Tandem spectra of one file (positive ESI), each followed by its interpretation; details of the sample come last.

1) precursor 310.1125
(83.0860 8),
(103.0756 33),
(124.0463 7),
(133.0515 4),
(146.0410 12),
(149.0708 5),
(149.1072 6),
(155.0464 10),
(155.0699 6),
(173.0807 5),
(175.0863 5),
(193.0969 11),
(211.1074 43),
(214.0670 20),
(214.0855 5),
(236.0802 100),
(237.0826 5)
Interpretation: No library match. No confident formula. Low-mass fragments fit 83.0860 C6H11+. Retention 150 s.

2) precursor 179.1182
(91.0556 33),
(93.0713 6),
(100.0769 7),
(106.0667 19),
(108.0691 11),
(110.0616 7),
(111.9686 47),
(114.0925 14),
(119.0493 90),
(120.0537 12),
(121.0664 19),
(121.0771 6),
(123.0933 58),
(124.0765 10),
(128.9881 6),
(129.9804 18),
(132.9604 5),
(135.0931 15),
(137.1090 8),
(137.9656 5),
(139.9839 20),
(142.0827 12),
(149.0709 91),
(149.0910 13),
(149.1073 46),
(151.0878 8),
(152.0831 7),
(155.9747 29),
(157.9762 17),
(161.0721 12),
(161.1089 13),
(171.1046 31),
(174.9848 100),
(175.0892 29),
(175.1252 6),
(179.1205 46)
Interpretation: Composition C10H15N2O+; not identified further. Retention 70 s.

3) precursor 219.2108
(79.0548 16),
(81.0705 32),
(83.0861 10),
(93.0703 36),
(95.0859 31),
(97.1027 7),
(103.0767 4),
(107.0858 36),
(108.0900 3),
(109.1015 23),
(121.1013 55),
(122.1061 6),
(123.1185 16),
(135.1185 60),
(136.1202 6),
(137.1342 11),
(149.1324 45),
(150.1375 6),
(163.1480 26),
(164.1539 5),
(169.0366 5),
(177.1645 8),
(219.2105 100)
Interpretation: Composition C16H27+; not identified further. Retention 464 s.
Peaks: 79.0548 C6H7+ (loss of C10H20); 81.0705 C6H9+ (loss of C10H18); 83.0861 C6H11+ (loss of C10H16); 93.0703 C7H9+ (loss of C9H18); 95.0859 C7H11+ (loss of C9H16); 107.0858 C8H11+ (loss of C8H16); 109.1015 C8H13+ (loss of C8H14); 121.1013 C9H13+ (loss of C7H14); 149.1324 C11H17+ (loss of C5H10); 163.1480 C12H19+ (loss of C4H8); 177.1645 C13H21+ (loss of C3H6); 219.2105 C16H27+ (precursor)

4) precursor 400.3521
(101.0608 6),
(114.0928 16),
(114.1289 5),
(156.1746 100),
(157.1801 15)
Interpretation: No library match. Formula candidates: C22H46N3O3+, score 0.09. Low-mass fragments fit 156.1746 C10H22N+, 114.0928 C6H12NO+, 101.0608 C5H9O2+. Retention 65 s.

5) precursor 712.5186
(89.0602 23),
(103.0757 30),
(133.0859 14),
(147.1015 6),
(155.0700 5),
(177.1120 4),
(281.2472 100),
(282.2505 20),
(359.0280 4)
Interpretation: C36H74NO12+; most likely C36H70O12 as [M+NH4]+. No structure assigned. A better scan would help confirm this. Retention 447 s.
Peaks: 89.0602 C4H9O2+; 103.0757 C5H11O2+; 133.0859 C6H13O3+; 147.1015 C7H15O3+; 177.1120 C8H17O4+; 281.2472 C18H33O2+

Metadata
Organism or sample type: Homo sapiens
Mass spectrometer: Q Exactive
Study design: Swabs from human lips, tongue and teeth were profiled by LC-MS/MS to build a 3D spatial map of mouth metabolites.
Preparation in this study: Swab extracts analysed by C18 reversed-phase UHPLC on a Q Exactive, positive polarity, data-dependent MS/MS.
Material: mouth swab
Method: C18 RP-UHPLC, Q Exactive, positive mode
Title: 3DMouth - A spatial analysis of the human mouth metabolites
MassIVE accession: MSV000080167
